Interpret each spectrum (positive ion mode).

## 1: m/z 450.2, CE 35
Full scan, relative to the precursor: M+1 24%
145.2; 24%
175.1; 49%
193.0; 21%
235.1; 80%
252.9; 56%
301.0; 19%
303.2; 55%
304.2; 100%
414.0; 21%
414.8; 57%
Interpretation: Ion formula probably C18H28NO12+. This spectrum alone may not be enough to confirm it. Elutes at 21.1 min.

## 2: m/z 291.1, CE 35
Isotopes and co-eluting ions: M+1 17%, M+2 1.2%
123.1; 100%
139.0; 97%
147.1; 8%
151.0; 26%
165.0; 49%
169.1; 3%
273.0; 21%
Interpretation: Ion formula probably C15H15O6+. This spectrum alone may not be enough to confirm it. Elutes at 24.0 min.

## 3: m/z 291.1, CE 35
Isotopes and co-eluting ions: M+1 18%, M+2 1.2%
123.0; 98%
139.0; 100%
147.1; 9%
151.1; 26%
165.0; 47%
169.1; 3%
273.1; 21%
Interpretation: Ion formula probably C15H15O6+. This spectrum alone may not be enough to confirm it. Elutes at 24.0 min.

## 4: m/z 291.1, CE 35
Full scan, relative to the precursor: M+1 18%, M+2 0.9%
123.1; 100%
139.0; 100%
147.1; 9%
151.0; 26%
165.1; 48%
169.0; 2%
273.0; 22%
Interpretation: Ion formula probably C15H15O6+. This spectrum alone may not be enough to confirm it. Elutes at 24.1 min.

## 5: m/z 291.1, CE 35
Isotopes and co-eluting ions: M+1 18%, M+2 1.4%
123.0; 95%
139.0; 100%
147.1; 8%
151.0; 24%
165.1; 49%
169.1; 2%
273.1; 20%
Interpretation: Ion formula probably C15H15O6+. This spectrum alone may not be enough to confirm it. Elutes at 24.1 min.

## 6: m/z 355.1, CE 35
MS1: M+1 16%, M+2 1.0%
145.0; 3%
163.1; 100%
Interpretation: Composition C16H19O9+; not identified further. A better scan would help confirm this. Elutes at 24.2 min.

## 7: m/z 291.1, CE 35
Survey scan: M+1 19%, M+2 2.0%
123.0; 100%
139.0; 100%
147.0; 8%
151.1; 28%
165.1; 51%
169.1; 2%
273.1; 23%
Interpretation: Ion formula probably C15H15O6+. This spectrum alone may not be enough to confirm it. Elutes at 24.2 min.

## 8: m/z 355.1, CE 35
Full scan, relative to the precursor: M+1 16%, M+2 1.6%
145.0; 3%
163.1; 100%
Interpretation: Composition C16H19O9+; not identified further. A better scan would help confirm this. Elutes at 24.2 min.

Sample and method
Species named by the depositors: Eucommia ulmoides
Acquired on: LTQ-FT (Thermo Fisher Scientific)
Sample: isolate: KDRI2022_SE33_EU0001; organism: Eucommia ulmoides; tissue: leaf
Study: Eucommia ulmoides leaf metabolite analysis
Repository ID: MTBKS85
